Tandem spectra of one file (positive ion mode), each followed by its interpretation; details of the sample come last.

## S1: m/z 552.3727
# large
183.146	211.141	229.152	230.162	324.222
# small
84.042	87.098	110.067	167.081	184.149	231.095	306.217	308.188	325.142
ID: Likely formula C28H49N5O6 ([M+H]+, ion C28H50N5O6+). Confidence 0.77. Elutes at 253 s.
Peak assignments: 324.222 C12H30N5O5+; 308.188 C11H26N5O5+; 231.095 C9H15N2O5+; 230.162 C14H20N3+; 229.152 C11H21N2O3+; 211.141 C11H19N2O2+; 167.081 C8H11N2O2+
Chance of each structure for C28H49N5O6 [M+H]+: CC(C)CC(N)C(=O)N1CCCC1C(=O)NC(CC(C)C)C(=O)N1CCCC1C(=O)NC(CC(C)C)C(=O)O 0.15; CCC(C)C(N)C(=O)N1CCCC1C(=O)NC(C(=O)N1CCCC1C(=O)NC(C(=O)O)C(C)CC)C(C)CC (in silico) 0.03; none of these 0.82

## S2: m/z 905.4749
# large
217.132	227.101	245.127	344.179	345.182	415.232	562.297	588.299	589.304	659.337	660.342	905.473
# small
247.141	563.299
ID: [M+H]+ of C46H64N8O11; a weak lead is CC(NC(=O)C(NC(=O)C(N)Cc1ccccc1)C(C)C)C(=O)N1CCCC1C(=O)NC(Cc1ccccc1)C(=O)N1CCCC1C(=O)NC(CCC(=O)O)C(=O)NC(C(=O)O)C(C)C or something close to it. Class: Carboxylic acids and derivatives. Confidence 0.65. Elutes at 255 s.
Peak assignments: 905.473 precursor; 245.127 C14H17N2O2+; 217.132 C13H17N2O+
Chance of each structure for C46H64N8O11 [M+H]+: CC(NC(=O)C(NC(=O)C(N)Cc1ccccc1)C(C)C)C(=O)N1CCCC1C(=O)NC(Cc1ccccc1)C(=O)N1CCCC1C(=O)NC(CCC(=O)O)C(=O)NC(C(=O)O)C(C)C 0.65; none of these 0.35

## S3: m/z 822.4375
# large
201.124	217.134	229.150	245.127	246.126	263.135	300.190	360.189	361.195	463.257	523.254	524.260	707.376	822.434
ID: Likely formula C42H59N7O10 ([M+H]+, ion C42H60N7O10+). Confidence 0.86. Elutes at 256 s.
Peak assignments: 822.434 precursor; 245.127 C14H17N2O2+; 217.134 C13H17N2O+
Chance of each structure for C42H59N7O10 [M+H]+: CC(C)CC(NC(=O)C(N)CO)C(=O)NC(C(=O)NC(Cc1ccc(O)cc1)C(=O)N1CCCC1C(=O)NC(Cc1ccccc1)C(=O)N1CCCC1C(=O)O)C(C)C (in silico) 0.11; CCC(C)C(NC(=O)C(N)CO)C(=O)NC(C(=O)NC(Cc1ccc(O)cc1)C(=O)N1CCCC1C(=O)NC(Cc1ccccc1)C(=O)N1CCCC1C(=O)O)C(C)C (in silico) 0.04; none of these 0.85

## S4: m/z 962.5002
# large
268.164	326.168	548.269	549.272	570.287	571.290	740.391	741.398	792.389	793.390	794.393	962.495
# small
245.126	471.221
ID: Likely formula C48H67N9O12 ([M+H]+, ion C48H68N9O12+). Confidence 0.84. Elutes at 257 s.
Peak assignments: 962.495 precursor; 268.164 C13H22N3O3+; 245.126 C14H17N2O2+
Chance of each structure for C48H67N9O12 [M+H]+: CC(NC(=O)C(N)C(C)C)C(=O)N1CCCC1C(=O)NC(Cc1ccccc1)C(=O)N1CCCC1C(=O)NC(CCC(=O)O)C(=O)NC(C(=O)NC(Cc1ccccc1)C(=O)NCC(=O)O)C(C)C (in silico) 0.14; none of these 0.86

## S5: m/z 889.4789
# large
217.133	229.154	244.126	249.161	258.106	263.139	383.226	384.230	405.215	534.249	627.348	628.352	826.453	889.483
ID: Tentative composition C46H65N8O10+. Confidence 0.52. Elutes at 262 s.
Peak assignments: 889.483 precursor; 249.161 C19H21+; 229.154 C11H21N2O3+; 217.133 C13H17N2O+
Chance of each structure for C46H64N8O10 [M+H]+: CCC(C)C(NC(=O)C1CCCN1C(=O)CNC(=O)C1CCCN1C(=O)C(Cc1ccccc1)NC(=O)C1CCCN1C(=O)C(Cc1ccc(O)cc1)NC(=O)C(N)C(C)C)C(=O)O 0.15; none of these 0.85

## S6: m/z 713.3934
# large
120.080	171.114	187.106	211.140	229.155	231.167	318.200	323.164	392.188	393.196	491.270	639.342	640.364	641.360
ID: No confident match or formula. Elutes at 264 s.

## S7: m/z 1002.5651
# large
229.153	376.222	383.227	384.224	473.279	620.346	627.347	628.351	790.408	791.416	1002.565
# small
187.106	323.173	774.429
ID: Likely formula C52H75N9O11 ([M+H]+, ion C52H76N9O11+). Confidence 0.85. Elutes at 267 s.
Peak assignments: 1002.565 precursor; 229.153 C11H21N2O3+; 187.106 C8H15N2O3+

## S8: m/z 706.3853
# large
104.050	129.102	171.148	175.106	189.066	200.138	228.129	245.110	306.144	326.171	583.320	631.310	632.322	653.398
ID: Low-mass fragments fit 129.102 C6H13N2O+, 104.050 C7H6N+. Elutes at 274 s.

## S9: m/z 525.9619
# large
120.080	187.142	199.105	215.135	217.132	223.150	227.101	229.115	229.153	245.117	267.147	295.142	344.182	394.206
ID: Low-mass fragments fit 120.080 C8H10N+. Elutes at 276 s.

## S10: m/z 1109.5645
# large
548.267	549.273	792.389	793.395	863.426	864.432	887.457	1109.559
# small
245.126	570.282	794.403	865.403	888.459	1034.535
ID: Tentative composition C57H77N10O13+. Confidence 0.69. Elutes at 276 s.
Chance of each structure for C57H76N10O13 [M+H]+: CC(NC(=O)C(NC(=O)C(N)Cc1ccccc1)C(C)C)C(=O)N1CCCC1C(=O)NC(Cc1ccccc1)C(=O)N1CCCC1C(=O)NC(CCC(=O)O)C(=O)NC(C(=O)NC(Cc1ccccc1)C(=O)NCC(=O)O)C(C)C 0.14; none of these 0.86

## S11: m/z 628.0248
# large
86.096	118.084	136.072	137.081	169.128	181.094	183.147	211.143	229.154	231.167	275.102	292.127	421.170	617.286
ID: Low-mass fragments fit 118.084 C5H12NO2+, 86.096 C5H12N+. Elutes at 277 s.

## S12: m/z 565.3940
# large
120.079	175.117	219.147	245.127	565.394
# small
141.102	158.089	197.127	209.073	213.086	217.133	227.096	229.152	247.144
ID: Tentative formulas, best first: C30H53N4O6+ 0.30. Elutes at 277 s.

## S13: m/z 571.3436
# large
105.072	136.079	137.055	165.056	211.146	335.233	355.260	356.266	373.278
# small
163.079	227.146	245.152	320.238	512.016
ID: Ion formula C30H51O10+; adduct and structure open. This scan alone may not settle the call. Some main peaks are unassigned, so the spectrum may be mixed. Elutes at 300 s.

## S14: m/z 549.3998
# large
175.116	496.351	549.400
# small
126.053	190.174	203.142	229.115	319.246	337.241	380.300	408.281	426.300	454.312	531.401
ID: Likely Arg-UDCA, CC(CCC(=O)NC(CCCNC(=N)N)C(=O)O)C1CCC2C3C(O)CC4CC(O)CCC4(C)C3CCC12C or a close isomer (C30H52N4O5, [M+H]+). This scan alone may not settle the call. Confidence 0.78. Elutes at 303 s.
Peak assignments: 549.400 precursor; 496.351 C30H46N3O3+ loss of 2 H2O + NH3; 426.300 C27H40NO3+; 408.281 C22H38N3O4+; 337.241 C14H33N4O5+; 229.115 C10H17N2O4+; 203.142 C14H19O+; 175.116 C6H15N4O2+; 126.053 C6H8NO2+
Chance of each structure for C30H52N4O5 [M+H]+: Arg-UDCA, CC(CCC(=O)NC(CCCNC(=N)N)C(=O)O)C1CCC2C3C(O)CC4CC(O)CCC4(C)C3CCC12C 0.08; Arg-DCA, CC(CCC(=O)NC(CCCNC(=N)N)C(=O)O)C1CCC2C3CCC4CC(O)CCC4(C)C3CC(O)C12C 0.04; none of these 0.88

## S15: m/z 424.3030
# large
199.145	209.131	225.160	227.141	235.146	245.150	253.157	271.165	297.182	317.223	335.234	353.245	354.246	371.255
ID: Tentatively 7-Ketodeoxycholic acid, CC(CCC(=O)O)C1CCC2C3C(=O)CC4CC(O)CCC4(C)C3CC(O)C12C (C24H38O5, [M+NH4]+). Class: Steroids and steroid derivatives. Confidence 0.65. Elutes at 307 s.
Peak assignments: 371.255 C24H35O3+ loss of 2 H2O + NH3; 353.245 C24H33O2+ loss of H9NO3; 335.234 C24H31O+ loss of H11NO4; 227.141 C16H19O+; 225.160 C17H21+; 209.131 C16H17+; 199.145 C15H19+
Chance of each structure for C24H38O5 [M+NH4]+: 7-Ketodeoxycholic acid, CC(CCC(=O)O)C1CCC2C3C(=O)CC4CC(O)CCC4(C)C3CC(O)C12C 0.65; none of these 0.35

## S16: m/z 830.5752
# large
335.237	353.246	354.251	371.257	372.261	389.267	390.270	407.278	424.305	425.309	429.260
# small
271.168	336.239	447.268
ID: [2M+NH4]+ of C24H38O5, probably 3-alpha-7-beta-12-keto, CC(CCC(=O)O)C1CCC2C3C(O)CC4CC(O)CCC4(C)C3CC(=O)C12C. This ion alone may not settle the call. Confidence 0.70. Elutes at 309 s.
Peak assignments: 429.260 C26H37O5+; 424.305 C24H42NO5+; 407.278 C24H39O5+; 389.267 C24H37O4+; 353.246 C24H33O2+; 271.168 C18H23O2+

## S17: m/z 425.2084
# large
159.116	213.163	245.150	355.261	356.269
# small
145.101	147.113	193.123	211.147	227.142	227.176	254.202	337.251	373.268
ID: Low-mass fragments fit 159.116 C12H15+, 145.101 C11H13+. Elutes at 324 s.

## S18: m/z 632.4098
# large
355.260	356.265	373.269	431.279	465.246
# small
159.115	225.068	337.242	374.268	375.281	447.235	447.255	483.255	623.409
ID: Tentative formulas, best first: C36H58NO8+ 0.18. Elutes at 328 s.

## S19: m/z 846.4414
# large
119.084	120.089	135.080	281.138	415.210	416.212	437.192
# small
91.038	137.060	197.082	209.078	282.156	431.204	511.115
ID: Tentative composition C48H64NO12+. This ion alone may not settle the call. Confidence 0.74. Elutes at 366 s.
Peak assignments: 511.115 C26H23O11+; 437.192 C26H29O6+; 431.204 C24H31O7+; 209.078 C11H13O4+; 137.060 C8H9O2+; 135.080 C9H11O+; 119.084 C9H11+; 91.038 C3H7O3+

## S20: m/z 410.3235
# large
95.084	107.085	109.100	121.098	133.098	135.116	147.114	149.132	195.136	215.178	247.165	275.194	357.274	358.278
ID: Likely Deoxycholic acid, CC(CCC(=O)O)C1CCC2C3CCC4CC(O)CCC4(C)C3CC(O)C12C or a close isomer (C24H40O4, [M+NH4]+). Class: Steroids and steroid derivatives. Confidence 0.82. Elutes at 375 s.
Peak assignments: 357.274 C24H37O2+ loss of 2 H2O + NH3; 215.178 C16H23+; 195.136 C12H19O2+; 149.132 C11H17+; 147.114 C11H15+; 135.116 C10H15+; 109.100 C8H13+; 107.085 C8H11+; 95.084 C7H11+
Chance of each structure for C24H40O4 [M+NH4]+: Deoxycholic acid, CC(CCC(=O)O)C1CCC2C3CCC4CC(O)CCC4(C)C3CC(O)C12C 0.40; Hyodeoxycholic acid, CC(CCC(=O)O)C1CCC2C3CC(O)C4CC(O)CCC4(C)C3CCC12C 0.08; ChenoDeoxyCholic acid, CC(CCC(=O)O)C1CCC2C3C(O)CC4CC(O)CCC4(C)C3CCC12C 0.08; CC(CCC(=O)O)C1CCC2C3CCC4CC(O)CCC4(C)C3C(O)CC12C 0.04; 11beta,12beta-Dihydroxy-5beta-cholan-24-oic Acid, CC(CCC(=O)O)C1CCC2C3CCC4CCCCC4(C)C3C(O)C(O)C12C 0.04; none of these 0.36

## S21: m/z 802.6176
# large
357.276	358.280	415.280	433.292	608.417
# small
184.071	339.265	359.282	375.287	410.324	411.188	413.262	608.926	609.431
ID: Tentative composition C48H84NO8+. This ion alone may not settle the call. Confidence 0.85. Elutes at 378 s.
Peak assignments: 433.292 C26H41O5+; 415.280 C26H39O4+; 413.262 C26H37O4+; 410.324 C24H44NO4+; 375.287 C24H39O3+; 357.276 C24H37O2+; 339.265 C24H35O+

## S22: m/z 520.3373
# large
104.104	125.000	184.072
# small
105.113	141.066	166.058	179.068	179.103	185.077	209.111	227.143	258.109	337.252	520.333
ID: Likely formula C26H50NO7P ([M+H]+, ion C26H51NO7P+). Class: Glycerophospholipids. Confidence 0.94. Elutes at 390 s.
Peak assignments: 520.333 precursor; 184.072 C5H15NO4P+; 125.000 C2H6O4P+

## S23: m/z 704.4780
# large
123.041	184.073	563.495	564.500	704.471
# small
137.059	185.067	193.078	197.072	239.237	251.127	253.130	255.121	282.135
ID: A weak lead: PS 31:0, C37H72NO10P, [M+H-H2O]+. This scan alone may not settle the call. Confidence 0.69. Elutes at 532 s.
Peak assignments: 255.121 C13H19O5+; 251.127 C14H19O4+; 137.059 C8H9O2+

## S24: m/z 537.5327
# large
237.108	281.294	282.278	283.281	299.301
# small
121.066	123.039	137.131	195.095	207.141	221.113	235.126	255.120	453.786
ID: Likely formula C34H68N2O2 ([M+H]+, ion C34H69N2O2+). This scan alone may not settle the call. Confidence 0.71. Elutes at 627 s.
Peak assignments: 299.301 C18H39N2O+; 282.278 C18H36NO+; 281.294 C18H37N2+; 137.131 C10H17+
Chance of each structure for C34H68N2O2 [M+H]+: N-[2-(hexadecanoylamino)ethyl]hexadecanamide, CCCCCCCCCCCCCCCC(=O)NCCNC(=O)CCCCCCCCCCCCCCC 0.25; 2-hexyl-N-[2-(2-hexyldecanoylamino)ethyl]decanamide, CCCCCCCCC(CCCCCC)C(=O)NCCNC(=O)C(CCCCCC)CCCCCCCC 0.03; none of these 0.72

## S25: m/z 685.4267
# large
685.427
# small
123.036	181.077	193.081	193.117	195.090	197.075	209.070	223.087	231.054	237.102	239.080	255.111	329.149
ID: No confident match or formula. Elutes at 773 s.

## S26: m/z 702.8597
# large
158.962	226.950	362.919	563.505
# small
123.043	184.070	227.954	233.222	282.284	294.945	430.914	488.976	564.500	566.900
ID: Probably not a sample metabolite as such: salt cluster ion, C7H14O21P2Na9+. This scan alone may not settle the call. Confidence 0.77. Elutes at 793 s.

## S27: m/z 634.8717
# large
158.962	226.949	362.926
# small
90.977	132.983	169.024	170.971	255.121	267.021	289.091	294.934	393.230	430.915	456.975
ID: Likely inorganic or metal-containing ion. Confidence 0.80. Elutes at 793 s.

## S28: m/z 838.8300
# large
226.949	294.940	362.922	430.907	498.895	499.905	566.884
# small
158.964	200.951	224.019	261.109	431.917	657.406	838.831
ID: Probably not a sample metabolite as such: salt cluster ion, C12H8O20F6Na11+. Confidence 0.89. Elutes at 794 s.

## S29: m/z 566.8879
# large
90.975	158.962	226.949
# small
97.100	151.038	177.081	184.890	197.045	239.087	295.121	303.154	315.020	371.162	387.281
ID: Likely inorganic or metal-containing ion. Confidence 0.80. Elutes at 794 s.

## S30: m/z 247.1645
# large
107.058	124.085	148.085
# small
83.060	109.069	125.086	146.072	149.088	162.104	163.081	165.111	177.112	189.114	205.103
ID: Tentative composition C12H19N6+. Confidence 0.74. Elutes at 795 s.
Peak assignments: 165.111 C8H13N4+ loss of C4H6N2; 148.085 C8H10N3+ loss of C4H9N3; 124.085 C6H10N3+; 107.058 C6H7N2+

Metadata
Source: Mus musculus
MS platform: maXis
Preparation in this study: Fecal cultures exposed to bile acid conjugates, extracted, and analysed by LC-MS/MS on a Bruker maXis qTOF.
Sample: method: LC-MS maXis; treatment: Ile-conjugated bile acid; dose: 5 uM; material: fecal culture
Project: Fecul Cultures with Microbially Conjugated Bile Acids
Repository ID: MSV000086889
